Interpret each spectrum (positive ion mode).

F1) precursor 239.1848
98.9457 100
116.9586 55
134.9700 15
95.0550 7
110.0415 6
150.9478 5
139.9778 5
Likely inorganic or metal-containing ion. Retention time: 4.7 min.

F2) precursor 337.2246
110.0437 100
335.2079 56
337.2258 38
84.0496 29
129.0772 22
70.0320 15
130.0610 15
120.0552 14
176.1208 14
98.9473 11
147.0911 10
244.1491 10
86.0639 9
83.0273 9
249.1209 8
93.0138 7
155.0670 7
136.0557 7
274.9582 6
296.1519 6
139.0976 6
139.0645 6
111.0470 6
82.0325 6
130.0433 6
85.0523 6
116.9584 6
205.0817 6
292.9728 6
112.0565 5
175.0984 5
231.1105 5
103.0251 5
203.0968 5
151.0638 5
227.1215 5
Fragments with one fitting formula: 147.0911 C9H11N2+, 139.0976 C6H11N4+. Retention time: 4.5 min.

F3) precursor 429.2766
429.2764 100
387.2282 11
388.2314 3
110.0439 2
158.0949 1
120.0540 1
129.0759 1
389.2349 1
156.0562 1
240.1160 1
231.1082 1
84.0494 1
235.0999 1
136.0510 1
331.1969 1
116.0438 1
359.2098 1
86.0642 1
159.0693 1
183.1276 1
Best ion formula, uncertain: C25H37N2O4+. Retention time: 4.4 min.
Assigned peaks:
  429.2764 C25H37N2O4+ precursor
  387.2282 C22H31N2O4+ loss of C3H6
  110.0439 C2H8NO4+

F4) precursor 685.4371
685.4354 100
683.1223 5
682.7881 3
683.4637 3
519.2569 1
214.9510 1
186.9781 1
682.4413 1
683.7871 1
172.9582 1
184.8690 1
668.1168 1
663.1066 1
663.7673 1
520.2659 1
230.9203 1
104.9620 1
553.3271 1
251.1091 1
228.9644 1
Best ion formula, uncertain: C42H63NaO4P+. Another ion of the same compound would help confirm this. Retention time: 7.3 min.

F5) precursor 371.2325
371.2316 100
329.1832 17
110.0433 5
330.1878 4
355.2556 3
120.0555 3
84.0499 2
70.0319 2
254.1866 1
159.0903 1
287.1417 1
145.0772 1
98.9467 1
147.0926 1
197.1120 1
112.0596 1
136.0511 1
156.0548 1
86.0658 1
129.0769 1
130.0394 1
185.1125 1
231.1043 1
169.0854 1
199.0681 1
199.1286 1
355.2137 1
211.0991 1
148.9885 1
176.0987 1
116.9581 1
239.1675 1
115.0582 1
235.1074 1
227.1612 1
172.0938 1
Fragments with one fitting formula: 156.0548 C9H6N3+, 130.0394 C7H4N3+. Retention time: 4.2 min.

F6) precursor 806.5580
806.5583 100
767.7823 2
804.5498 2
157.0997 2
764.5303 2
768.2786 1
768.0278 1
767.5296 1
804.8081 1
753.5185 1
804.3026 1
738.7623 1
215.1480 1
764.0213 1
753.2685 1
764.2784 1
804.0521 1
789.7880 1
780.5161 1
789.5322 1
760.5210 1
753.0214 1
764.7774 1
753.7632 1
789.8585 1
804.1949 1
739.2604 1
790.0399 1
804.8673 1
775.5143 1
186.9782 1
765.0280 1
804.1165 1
Neutral losses: NH3 to 789.5322, CH5N to 775.5143. Retention time: 7.6 min.

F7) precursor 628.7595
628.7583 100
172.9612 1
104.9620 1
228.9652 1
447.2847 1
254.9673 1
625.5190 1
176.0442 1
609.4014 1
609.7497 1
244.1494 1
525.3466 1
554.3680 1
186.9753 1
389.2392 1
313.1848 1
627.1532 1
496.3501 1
Likely inorganic or metal-containing ion. A better scan would help confirm this. Retention time: 7.7 min.

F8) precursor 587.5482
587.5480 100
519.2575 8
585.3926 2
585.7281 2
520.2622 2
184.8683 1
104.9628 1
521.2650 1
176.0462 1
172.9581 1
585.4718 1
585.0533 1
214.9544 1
Likely inorganic or metal-containing ion. A better scan would help confirm this. Retention time: 7.2 min.

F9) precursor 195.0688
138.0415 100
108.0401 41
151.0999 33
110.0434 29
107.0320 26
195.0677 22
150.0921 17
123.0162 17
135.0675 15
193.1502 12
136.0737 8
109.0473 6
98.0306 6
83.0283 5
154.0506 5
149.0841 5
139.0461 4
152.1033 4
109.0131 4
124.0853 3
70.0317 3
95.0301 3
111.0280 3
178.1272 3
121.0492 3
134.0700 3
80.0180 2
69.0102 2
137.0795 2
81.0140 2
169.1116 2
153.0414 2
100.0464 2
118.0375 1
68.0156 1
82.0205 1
Unknown. Retention time: 4.7 min.

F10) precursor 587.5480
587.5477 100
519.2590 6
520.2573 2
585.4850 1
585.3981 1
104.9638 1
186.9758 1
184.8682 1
Likely inorganic or metal-containing ion. A better scan would help confirm this. Retention time: 7.3 min.

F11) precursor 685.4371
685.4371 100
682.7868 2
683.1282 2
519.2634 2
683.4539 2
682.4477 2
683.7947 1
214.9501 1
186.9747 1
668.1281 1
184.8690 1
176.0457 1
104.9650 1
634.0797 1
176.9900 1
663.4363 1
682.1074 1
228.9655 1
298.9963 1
Best ion formula, uncertain: C42H63NaO4P+. Another ion of the same compound would help confirm this. Retention time: 7.2 min.

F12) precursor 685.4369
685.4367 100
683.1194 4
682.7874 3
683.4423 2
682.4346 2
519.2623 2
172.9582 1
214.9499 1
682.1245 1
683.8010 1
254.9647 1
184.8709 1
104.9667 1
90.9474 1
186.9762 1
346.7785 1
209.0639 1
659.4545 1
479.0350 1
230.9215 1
Best ion formula, uncertain: C42H63NaO4P+. Another ion of the same compound would help confirm this. Retention time: 7.2 min.

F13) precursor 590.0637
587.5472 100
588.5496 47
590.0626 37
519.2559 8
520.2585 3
Likely inorganic or metal-containing ion. Retention time: 7.4 min.

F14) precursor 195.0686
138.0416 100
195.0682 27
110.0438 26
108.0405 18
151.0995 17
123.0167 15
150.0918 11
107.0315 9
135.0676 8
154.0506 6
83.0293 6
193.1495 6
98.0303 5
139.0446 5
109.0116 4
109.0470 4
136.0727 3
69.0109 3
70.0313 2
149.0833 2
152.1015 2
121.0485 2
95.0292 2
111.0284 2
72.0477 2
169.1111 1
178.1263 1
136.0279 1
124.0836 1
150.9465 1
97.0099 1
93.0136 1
No annotation. Retention time: 4.8 min.

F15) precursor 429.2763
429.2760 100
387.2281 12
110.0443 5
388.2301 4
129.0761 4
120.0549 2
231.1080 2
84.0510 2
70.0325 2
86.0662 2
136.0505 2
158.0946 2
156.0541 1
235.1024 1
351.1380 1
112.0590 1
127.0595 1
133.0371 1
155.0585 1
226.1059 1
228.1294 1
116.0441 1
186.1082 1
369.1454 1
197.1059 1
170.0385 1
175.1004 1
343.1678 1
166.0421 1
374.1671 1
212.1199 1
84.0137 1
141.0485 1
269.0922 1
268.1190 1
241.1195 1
Best ion formula, uncertain: C25H37N2O4+. Retention time: 4.5 min.

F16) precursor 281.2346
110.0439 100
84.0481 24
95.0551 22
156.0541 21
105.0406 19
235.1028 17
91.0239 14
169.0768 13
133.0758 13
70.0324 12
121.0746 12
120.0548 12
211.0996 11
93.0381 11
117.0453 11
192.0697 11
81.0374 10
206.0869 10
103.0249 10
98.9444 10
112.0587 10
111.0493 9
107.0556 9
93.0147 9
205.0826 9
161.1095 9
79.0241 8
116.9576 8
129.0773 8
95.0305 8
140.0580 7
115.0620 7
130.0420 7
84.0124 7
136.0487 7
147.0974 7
No annotation. Retention time: 4.3 min.

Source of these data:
Organism: Paenibacillus
Mass spectrometer: impact HD
Material: bacterial culture extract
Medium: Nutrient Broth
Time: 48 h
Treatment: no additive
Project: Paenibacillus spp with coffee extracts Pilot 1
